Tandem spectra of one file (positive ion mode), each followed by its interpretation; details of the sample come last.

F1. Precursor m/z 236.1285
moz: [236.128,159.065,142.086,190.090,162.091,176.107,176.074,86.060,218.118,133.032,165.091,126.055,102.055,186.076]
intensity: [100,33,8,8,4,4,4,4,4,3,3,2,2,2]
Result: Best ion formula, uncertain: C13H18NO3+. Eluted at 95 s.

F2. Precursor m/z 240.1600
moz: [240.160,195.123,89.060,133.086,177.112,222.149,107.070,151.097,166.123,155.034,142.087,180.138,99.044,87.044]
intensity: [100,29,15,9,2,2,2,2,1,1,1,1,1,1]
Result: Best ion formula, uncertain: C13H22NO3+. A better scan would help confirm this. Eluted at 97 s.

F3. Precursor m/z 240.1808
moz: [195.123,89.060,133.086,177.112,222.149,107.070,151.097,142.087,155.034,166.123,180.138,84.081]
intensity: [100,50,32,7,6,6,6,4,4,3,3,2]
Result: Likely 3,6,9,12-Tetraoxatetradecan-1-ol, CCOCCOCCOCCOCCO (C10H22O5, [M+NH4]+). Estimated probability 0.72. Eluted at 98 s.
Chance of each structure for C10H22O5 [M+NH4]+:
  3,6,9,12-Tetraoxatetradecan-1-ol, CCOCCOCCOCCOCCO 0.72
  not listed 0.28
Peak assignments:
  m/z 89.060 C4H9O2+
  m/z 107.070 C4H11O3+ (*OCCOCCO)
  m/z 151.097 C6H15O4+ (*OCCOCCOCCO)
  m/z 177.112 C8H17O4+
  m/z 195.123 C8H19O5+

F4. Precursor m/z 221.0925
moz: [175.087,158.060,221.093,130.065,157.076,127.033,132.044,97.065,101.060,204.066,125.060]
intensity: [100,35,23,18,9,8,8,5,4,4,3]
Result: [M+H]+ of C11H12N2O3; best candidate, uncertain: Oxindolylalanine, NC(CC1C(=O)Nc2ccccc21)C(=O)O. Estimated probability 0.64. Eluted at 101 s.
Chance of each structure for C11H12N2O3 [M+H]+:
  Oxindolylalanine, NC(CC1C(=O)Nc2ccccc21)C(=O)O 0.64
  O=C(O)C1CC2c3ccccc3NOC2N1 0.04
  2-(3-amino-2-oxo-3,4-dihydro-1H-quinolin-4-yl)acetic acid, NC1C(=O)Nc2ccccc2C1CC(=O)O 0.04
  O=C(O)C1CC2(O)c3ccccc3NC2N1 0.03
  not listed 0.25
Peak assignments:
  m/z 97.065 C6H9O+
  m/z 130.065 C9H8N+
  m/z 132.044 C8H6NO+
  m/z 157.076 C10H9N2+
  m/z 158.060 C10H8NO+
  m/z 175.087 C10H11N2O+
  m/z 221.093 C11H13N2O3+ (precursor)

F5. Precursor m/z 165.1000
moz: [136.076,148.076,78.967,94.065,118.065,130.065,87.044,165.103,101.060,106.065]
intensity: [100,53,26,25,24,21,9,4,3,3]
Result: C9H13N2O+; most likely C9H12N2O as [M+H]+. No structure assigned. Estimated probability 0.89. Eluted at 102 s.
Chance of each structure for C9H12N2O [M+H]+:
  Kynuramine, NCCC(=O)c1ccccc1N 0.37
  not listed 0.63
Peak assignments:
  m/z 94.065 C6H8N+
  m/z 118.065 C8H8N+
  m/z 130.065 C9H8N+
  m/z 136.076 C8H10NO+
  m/z 148.076 C9H10NO+
  m/z 165.103 C9H13N2O+ (precursor)

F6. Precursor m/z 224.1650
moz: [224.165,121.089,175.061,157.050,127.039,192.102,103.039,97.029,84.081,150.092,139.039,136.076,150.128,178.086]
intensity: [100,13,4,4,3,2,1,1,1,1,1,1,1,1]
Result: Best ion formula, uncertain: C13H22NO2+. Eluted at 104 s.

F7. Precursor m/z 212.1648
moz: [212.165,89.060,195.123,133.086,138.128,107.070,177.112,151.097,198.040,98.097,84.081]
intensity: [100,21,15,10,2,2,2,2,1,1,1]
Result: Best ion formula, uncertain: C12H22NO2+. Eluted at 105 s.

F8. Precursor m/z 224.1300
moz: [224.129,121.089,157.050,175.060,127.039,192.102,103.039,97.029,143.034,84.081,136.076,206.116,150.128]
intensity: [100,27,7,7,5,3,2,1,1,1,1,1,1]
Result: Low-mass fragments fit 127.039 C6H7O3+, 103.039 C4H7O3+. Formula: undetermined. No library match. Eluted at 106 s.

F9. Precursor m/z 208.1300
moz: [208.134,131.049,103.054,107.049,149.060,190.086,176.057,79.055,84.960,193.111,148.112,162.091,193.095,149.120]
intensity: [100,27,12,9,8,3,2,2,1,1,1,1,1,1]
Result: Formula: undetermined. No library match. Eluted at 107 s.

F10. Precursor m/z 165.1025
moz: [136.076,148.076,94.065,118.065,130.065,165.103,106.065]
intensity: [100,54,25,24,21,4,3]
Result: Likely Kynuramine, NCCC(=O)c1ccccc1N (C9H12N2O, [M+H]+). Class: Organooxygen compounds. Estimated probability 0.80. Eluted at 109 s.
Chance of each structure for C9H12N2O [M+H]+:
  Kynuramine, NCCC(=O)c1ccccc1N 0.80
  not listed 0.20
Peak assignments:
  m/z 94.065 C6H8N+ (*c1ccccc1N)
  m/z 118.065 C8H8N+
  m/z 130.065 C9H8N+
  m/z 136.076 C8H10NO+
  m/z 148.076 C9H10NO+
  m/z 165.103 C9H13N2O+ (precursor)

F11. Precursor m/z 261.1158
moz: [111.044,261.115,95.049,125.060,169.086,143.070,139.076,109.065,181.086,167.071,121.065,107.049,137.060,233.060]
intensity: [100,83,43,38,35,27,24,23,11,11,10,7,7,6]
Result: Tentative formulas, best first: C12H21O4S+ (score 0.70, explains 91%). If C12H21O4S+: fragments: 181.086 C10H13O3+, 169.086 C9H13O3+, 167.071 C9H11O3+, 143.070 C7H11O3+, 139.076 C8H11O2+, 137.060 C8H9O2+, 125.060 C7H9O2+, 121.065 C8H9O+, 111.044 C6H7O2+, 109.065 C7H9O+, 107.049 C7H7O+, 95.049 C6H7O+. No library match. Eluted at 111 s.

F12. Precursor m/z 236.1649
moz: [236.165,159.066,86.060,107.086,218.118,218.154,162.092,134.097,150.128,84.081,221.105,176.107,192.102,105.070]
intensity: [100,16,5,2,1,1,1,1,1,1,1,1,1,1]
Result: C14H22NO2+; most likely C14H21NO2 as [M+H]+. No structure assigned. Eluted at 112 s.

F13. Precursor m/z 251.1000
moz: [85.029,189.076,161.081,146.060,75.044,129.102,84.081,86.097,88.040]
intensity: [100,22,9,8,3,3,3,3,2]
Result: Low-mass fragments fit 161.081 C7H13O4+, 85.029 C4H5O2+. Formula: undetermined. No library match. Eluted at 113 s.

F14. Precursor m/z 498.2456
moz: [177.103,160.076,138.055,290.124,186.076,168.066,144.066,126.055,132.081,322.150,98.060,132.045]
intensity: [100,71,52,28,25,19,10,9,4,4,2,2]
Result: Tentative formulas, best first: C23H36N3O9+ (score 0.65, explains 96%). If right, neutral C23H35N3O9, [M+H]+. If C23H36N3O9+: peaks explained: 290.124 C12H20NO7+, 186.076 C8H12NO4+, 177.103 C10H13N2O+, 168.066 C8H10NO3+, 160.076 C10H10NO+, 144.066 C6H10NO3+, 138.055 C7H8NO2+, 126.055 C6H8NO2+. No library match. Eluted at 114 s.

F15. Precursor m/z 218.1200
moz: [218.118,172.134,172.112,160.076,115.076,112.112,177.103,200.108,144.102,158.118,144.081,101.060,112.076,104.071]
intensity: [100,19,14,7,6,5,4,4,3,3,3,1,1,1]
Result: Composition C13H16NO2+; not identified further. Estimated probability 0.92. Eluted at 114 s.
Peak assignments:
  m/z 101.060 C5H9O2+
  m/z 104.071 C4H10NO2+
  m/z 112.076 C6H10NO+
  m/z 115.076 C6H11O2+
  m/z 144.081 C10H10N+
  m/z 160.076 C10H10NO+
  m/z 172.112 C12H14N+
  m/z 200.108 C13H14NO+
  m/z 218.118 C13H16NO2+ (precursor)

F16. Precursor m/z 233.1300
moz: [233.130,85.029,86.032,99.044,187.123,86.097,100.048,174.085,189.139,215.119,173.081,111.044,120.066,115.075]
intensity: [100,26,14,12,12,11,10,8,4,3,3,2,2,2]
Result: Losses from the precursor: H2O to 215.119. Low-mass fragments fit 115.075 C6H11O2+, 111.044 C6H7O2+, 99.044 C5H7O2+, 86.097 C5H12N+, 85.029 C4H5O2+. Formula: undetermined. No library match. Eluted at 117 s.

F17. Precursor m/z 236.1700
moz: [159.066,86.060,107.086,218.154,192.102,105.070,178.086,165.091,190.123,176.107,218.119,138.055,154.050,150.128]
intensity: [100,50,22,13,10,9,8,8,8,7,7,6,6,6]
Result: Formula: undetermined. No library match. Eluted at 120 s.

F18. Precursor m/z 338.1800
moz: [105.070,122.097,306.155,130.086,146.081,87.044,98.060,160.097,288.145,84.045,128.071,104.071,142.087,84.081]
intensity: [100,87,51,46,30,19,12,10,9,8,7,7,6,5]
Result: Best ion formula, uncertain: C14H28NO8+. A better scan would help confirm this. Estimated probability 0.56. Eluted at 122 s.
Peak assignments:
  m/z 84.045 C4H6NO+
  m/z 84.081 C5H10N+
  m/z 87.044 C4H7O2+
  m/z 98.060 C5H8NO+
  m/z 104.071 C4H10NO2+
  m/z 105.070 C8H9+
  m/z 122.097 C8H12N+
  m/z 128.071 C6H10NO2+
  m/z 130.086 C6H12NO2+
  m/z 142.087 C7H12NO2+
  m/z 146.081 C6H12NO3+
  m/z 160.097 C7H14NO3+
  m/z 288.145 C13H22NO6+
  m/z 306.155 C13H24NO7+

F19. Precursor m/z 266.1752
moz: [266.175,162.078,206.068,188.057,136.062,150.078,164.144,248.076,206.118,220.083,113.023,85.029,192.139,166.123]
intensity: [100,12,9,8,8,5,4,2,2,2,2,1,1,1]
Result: Best ion formula, uncertain: C15H24NO3+. A better scan would help confirm this. Eluted at 125 s.

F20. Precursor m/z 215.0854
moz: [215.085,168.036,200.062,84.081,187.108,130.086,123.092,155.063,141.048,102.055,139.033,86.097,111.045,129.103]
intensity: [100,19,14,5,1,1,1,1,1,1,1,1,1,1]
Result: Tentative formulas, best first: C9H15N2O2S+ (score 0.76, explains 90%). If right, neutral C9H14N2O2S, [M+H]+. If C9H15N2O2S+: fragment formulas: 155.063 C7H11N2S+, 141.048 C6H9N2S+, 130.086 C6H12NO2+, 123.092 C7H11N2+, 84.081 C5H10N+. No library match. Eluted at 126 s.

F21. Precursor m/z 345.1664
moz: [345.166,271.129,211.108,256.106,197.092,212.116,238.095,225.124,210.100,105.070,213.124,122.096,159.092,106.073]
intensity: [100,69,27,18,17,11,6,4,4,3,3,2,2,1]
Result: C15H25N2O7+; most likely C15H24N2O7 as [M+H]+. No structure assigned. Estimated probability 0.88. Eluted at 127 s.
Peak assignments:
  m/z 105.070 C8H9+
  m/z 197.092 C9H13N2O3+
  m/z 211.108 C10H15N2O3+
  m/z 212.116 C10H16N2O3+•
  m/z 225.124 C11H17N2O3+
  m/z 256.106 C11H16N2O5+•
  m/z 271.129 C12H19N2O5+
  m/z 345.166 C15H25N2O7+ (precursor)

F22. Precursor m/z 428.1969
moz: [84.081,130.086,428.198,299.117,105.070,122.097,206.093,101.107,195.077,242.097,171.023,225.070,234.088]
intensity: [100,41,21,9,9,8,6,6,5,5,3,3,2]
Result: Tentative formulas, best first: C26H26N3O3+ (score 0.68, explains 95%); C18H30N5O5S+ (score 0.26, explains 100%). If right, neutral C26H25N3O3, [M+H]+. If C26H26N3O3+: peaks explained: 299.117 C20H15N2O+, 242.097 C18H12N+, 206.093 C10H12N3O2+, 195.077 C9H11N2O3+, 130.086 C6H12NO2+, 122.097 C8H12N+, 105.070 C8H9+, 101.107 C5H13N2+, 84.081 C5H10N+. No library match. Eluted at 128 s.

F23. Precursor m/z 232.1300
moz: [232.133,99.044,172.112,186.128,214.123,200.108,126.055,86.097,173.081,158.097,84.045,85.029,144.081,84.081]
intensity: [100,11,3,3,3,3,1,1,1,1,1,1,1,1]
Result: Low-mass fragments fit 173.081 C8H13O4+, 158.097 C11H12N+, 126.055 C6H8NO2+, 99.044 C5H7O2+, 86.097 C5H12N+, 85.029 C4H5O2+, 84.081 C5H10N+, 84.045 C4H6NO+. Formula: undetermined. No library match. Eluted at 140 s.

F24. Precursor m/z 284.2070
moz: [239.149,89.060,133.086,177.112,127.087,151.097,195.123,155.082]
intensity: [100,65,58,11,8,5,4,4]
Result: [M+NH4]+ of C12H26O6; best candidate, uncertain: 3,6,9,12,15-Pentaoxaheptadecan-1-ol, CCOCCOCCOCCOCCOCCO. Class: Organooxygen compounds. Estimated probability 0.54. Eluted at 140 s.
Chance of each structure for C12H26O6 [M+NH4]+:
  3,6,9,12,15-Pentaoxaheptadecan-1-ol, CCOCCOCCOCCOCCOCCO 0.54
  not listed 0.46
Peak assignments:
  m/z 89.060 C4H9O2+
  m/z 133.086 C6H13O3+
  m/z 151.097 C6H15O4+
  m/z 195.123 C8H19O5+
  m/z 239.149 C10H23O6+

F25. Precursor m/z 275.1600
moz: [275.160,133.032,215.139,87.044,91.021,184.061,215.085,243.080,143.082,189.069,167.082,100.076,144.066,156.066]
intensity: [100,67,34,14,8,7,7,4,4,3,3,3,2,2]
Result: Losses from the precursor: C2H4O2 to 215.139. Low-mass fragments fit 143.082 C6H11N2O2+, 87.044 C4H7O2+. Formula: undetermined. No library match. Eluted at 141 s.

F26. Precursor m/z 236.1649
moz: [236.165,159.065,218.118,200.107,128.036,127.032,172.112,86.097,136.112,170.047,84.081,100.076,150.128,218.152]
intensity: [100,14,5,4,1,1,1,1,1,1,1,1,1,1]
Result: Best ion formula, uncertain: C14H22NO2+. A better scan would help confirm this. Eluted at 142 s.

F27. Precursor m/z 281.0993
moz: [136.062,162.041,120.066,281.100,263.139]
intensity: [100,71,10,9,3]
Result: [M+H]+ of C10H12N6O4; best candidate, uncertain: 3-hydroxy-2-(7H-purin-6-ylcarbamoylamino)butanoic acid, CC(O)C(NC(=O)Nc1ncnc2nc[nH]c12)C(=O)O. Estimated probability 0.66. Eluted at 146 s.
Chance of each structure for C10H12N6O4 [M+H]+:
  3-hydroxy-2-(7H-purin-6-ylcarbamoylamino)butanoic acid, CC(O)C(NC(=O)Nc1ncnc2nc[nH]c12)C(=O)O 0.66
  not listed 0.34
Peak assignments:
  m/z 120.066 C4H10NO3+
  m/z 136.062 C5H6N5+
  m/z 162.041 C6H4N5O+
  m/z 281.100 C10H13N6O4+ (precursor)

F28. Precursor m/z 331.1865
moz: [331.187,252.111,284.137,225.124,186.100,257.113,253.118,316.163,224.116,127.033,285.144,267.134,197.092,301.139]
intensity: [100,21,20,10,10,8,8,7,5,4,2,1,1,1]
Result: C15H27N2O6+; most likely C15H26N2O6 as [M+H]+. No structure assigned. Class: Carboxylic acids and derivatives. Estimated probability 0.80. Eluted at 147 s.
Chance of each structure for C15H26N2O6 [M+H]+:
  CN=C1CC(O)(CO)CC(NC(C(=O)OC)C(C)OC)=C1OC (in silico) 0.11
  not listed 0.89
Peak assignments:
  m/z 197.092 C9H13N2O3+
  m/z 224.116 C11H16N2O3+•
  m/z 225.124 C11H17N2O3+
  m/z 252.111 C12H16N2O4+•
  m/z 253.118 C12H17N2O4+
  m/z 257.113 C11H17N2O5+
  m/z 267.134 C13H19N2O4+
  m/z 284.137 C13H20N2O5+•
  m/z 285.144 C13H21N2O5+
  m/z 301.139 C13H21N2O6+
  m/z 316.163 C14H24N2O6+•
  m/z 331.187 C15H27N2O6+ (precursor)

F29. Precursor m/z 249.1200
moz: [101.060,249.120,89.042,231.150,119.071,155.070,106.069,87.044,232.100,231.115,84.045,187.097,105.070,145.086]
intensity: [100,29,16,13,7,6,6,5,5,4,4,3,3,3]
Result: Low-mass fragments fit 155.070 C8H11O3+, 119.071 C5H11O3+, 101.060 C5H9O2+, 87.044 C4H7O2+. Formula: undetermined. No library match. Eluted at 150 s.

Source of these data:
Source given for the study: environmental samples
Mass spectrometer: Q Exactive
Preparation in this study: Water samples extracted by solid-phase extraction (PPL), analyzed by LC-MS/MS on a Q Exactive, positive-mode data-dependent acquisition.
Setting: coral reef, Moorea
Material: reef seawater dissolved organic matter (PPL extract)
Extract: solid-phase extraction (PPL)
Data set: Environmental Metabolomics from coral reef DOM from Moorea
